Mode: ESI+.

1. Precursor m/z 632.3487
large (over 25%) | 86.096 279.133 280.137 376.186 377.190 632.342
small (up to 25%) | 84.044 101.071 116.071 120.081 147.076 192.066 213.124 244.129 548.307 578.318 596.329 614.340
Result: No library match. Tentative formulas, best first: C28H50N5O11+ (100% of fragment height). Neutral losses: H2O to 614.340, 2 H2O to 596.329, 3 H2O to 578.318. By mass alone: 120.081 C8H10N+, 116.071 C5H10NO2+, 101.071 C4H9N2O+, 86.096 C5H12N+, 84.044 C4H6NO+. Often a marker: 120.081 (phenylalanine immonium), 86.096 (leucine or isoleucine immonium); isomers are possible. Retention time: 2.3 min.

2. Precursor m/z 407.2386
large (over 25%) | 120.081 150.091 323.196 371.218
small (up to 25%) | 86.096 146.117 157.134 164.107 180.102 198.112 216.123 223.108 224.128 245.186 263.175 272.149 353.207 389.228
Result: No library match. Tentative formulas, best first: C18H35N2O8+ (95% of fragment height). Neutral losses: 2 H2O to 371.218, 3 H2O to 353.207. By mass alone: 120.081 C8H10N+, 86.096 C5H12N+. Often a marker: 120.081 (phenylalanine immonium), 86.096 (leucine or isoleucine immonium); isomers are possible. Retention time: 2.3 min.

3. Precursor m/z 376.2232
large (over 25%) | 86.096 [C5H12N+] 116.071 [C5H10NO2+] 120.081 [C8H10N+] 233.165 [C14H21N2O+ (loss of C6H9NO3)]
small (up to 25%) | 199.180 261.159 [C15H21N2O2+ (loss of C5H9NO2)] 263.138 [C14H19N2O3+ (loss of C6H11NO)]
Result: Tentatively Leu-Phe-Pro, CC(C)CC(N)C(=O)NC(Cc1ccccc1)C(=O)N1CCCC1C(=O)O or a related isomer (C20H29N3O4, [M+H]+). Likely class: Carboxylic acids and derivatives. Estimated probability 0.52. Retention time: 2.3 min.
Candidates for C20H29N3O4 [M+H]+, with the chance of each: Leu-Phe-Pro, CC(C)CC(N)C(=O)NC(Cc1ccccc1)C(=O)N1CCCC1C(=O)O (25%) | Ile-Phe-Pro, CCC(C)C(N)C(=O)NC(Cc1ccccc1)C(=O)N1CCCC1C(=O)O (9%) | Phe-Leu-Pro, CC(C)CC(NC(=O)C(N)Cc1ccccc1)C(=O)N1CCCC1C(=O)O (4%) | Phe-Ile-Pro, CCC(C)C(NC(=O)C(N)Cc1ccccc1)C(=O)N1CCCC1C(=O)O (4%) | none of these (58%)

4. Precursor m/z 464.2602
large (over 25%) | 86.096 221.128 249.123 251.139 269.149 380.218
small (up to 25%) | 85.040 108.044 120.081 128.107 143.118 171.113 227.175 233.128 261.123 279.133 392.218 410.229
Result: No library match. No confident formula. Neutral losses: 3 H2O to 410.229. By mass alone: 120.081 C8H10N+, 86.096 C5H12N+, 85.040 C3H5N2O+. Often a marker: 86.096 (leucine or isoleucine immonium); isomers are possible. Retention time: 2.3 min.

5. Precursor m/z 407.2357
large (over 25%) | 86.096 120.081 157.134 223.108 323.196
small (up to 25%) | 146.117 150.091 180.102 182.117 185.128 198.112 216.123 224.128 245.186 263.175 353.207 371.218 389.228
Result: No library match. Tentative formulas, best first: C18H35N2O8+ (97% of fragment height). By mass alone: 120.081 C8H10N+, 86.096 C5H12N+. Often a marker: 120.081 (phenylalanine immonium), 86.096 (leucine or isoleucine immonium); isomers are possible. Retention time: 2.3 min.

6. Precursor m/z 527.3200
large (over 25%) | 86.096 [C5H12N+] 147.076 [C5H11N2O3+] 244.129 [C10H18N3O4+]
small (up to 25%) | 101.071 [C4H9N2O+] 130.050 [C5H8NO3+] 143.118 [C7H15N2O+] 169.097 [C8H13N2O2+] 171.113 [C8H15N2O2+] 183.149 [C10H19N2O+] 203.102 [C8H15N2O4+] 211.144 [C11H19N2O2+] 226.119 [C10H16N3O3+] 227.102 229.154 [C11H21N2O3+] 299.171 [C13H23N4O4+] 357.214 [C16H29N4O5+ (loss of C8H14N2O2)] 414.235 [C18H32N5O6+ (loss of C6H11NO)] 527.324 [C24H43N6O7+ precursor]
Result: Likely formula C24H42N6O7 ([M+H]+, ion C24H43N6O7+). Likely class: Polypeptides. Estimated probability 0.88. Retention time: 2.3 min.

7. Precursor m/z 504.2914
large (over 25%) | 164.107 [C10H14NO+] 229.155 [C11H21N2O3+] 230.139 [C11H20NO4+] 261.159 [C15H21N2O2+] 420.249 [C22H34N3O5+ (loss of CH8O4)] 468.270 [C23H38N3O7+ (loss of 2 H2O)]
small (up to 25%) | 86.096 [C5H12N+] 194.117 [C11H16NO2+] 212.128 [C11H18NO3+] 248.149 [C11H22NO5+] 289.154 291.170 307.164 309.180 [C16H25N2O4+ (loss of C7H17NO5)] 342.239 [C17H32N3O4+ (loss of C6H10O5)] 355.187 [C17H27N2O6+ (loss of C6H15NO3)] 450.260 [C23H36N3O6+ (loss of 3 H2O)] 486.281 [C23H40N3O8+ (loss of H2O)]
Result: Ion formula probably C23H42N3O9+. Estimated probability 0.56. Retention time: 2.3 min.

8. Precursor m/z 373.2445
large (over 25%) | 86.096 [C5H12N+] 242.150 [C11H20N3O3+ (loss of C6H13NO2)]
small (up to 25%) | 83.060 84.044 [C4H6NO+] 101.071 129.066 131.118 [C6H15N2O+] 132.102 [C6H14NO2+] 147.076 196.144 197.128 [C10H17N2O2+ (loss of C7H16N2O3)] 208.097 214.155 225.123 [C11H17N2O3+ (loss of C6H16N2O2)] 243.134 [C11H19N2O4+ (loss of C6H14N2O)] 245.186 [C12H25N2O3+ (loss of C5H8N2O2)] 260.160 355.234
Result: Tentatively Gln-Leu-Ile, CCC(C)C(NC(=O)C(CC(C)C)NC(=O)C(N)CCC(N)=O)C(=O)O or a related isomer (C17H32N4O5, [M+H]+). Likely class: Carboxylic acids and derivatives. Estimated probability 0.51. Retention time: 2.3 min.

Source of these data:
Sample origin: Zea mays, Bacillus subtilis
Mass spectrometer: Q-Exactive
Preparation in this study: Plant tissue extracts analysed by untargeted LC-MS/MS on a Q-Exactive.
Time: time point T3
Material: seed
Data set: Corn Time Laps II
Keywords: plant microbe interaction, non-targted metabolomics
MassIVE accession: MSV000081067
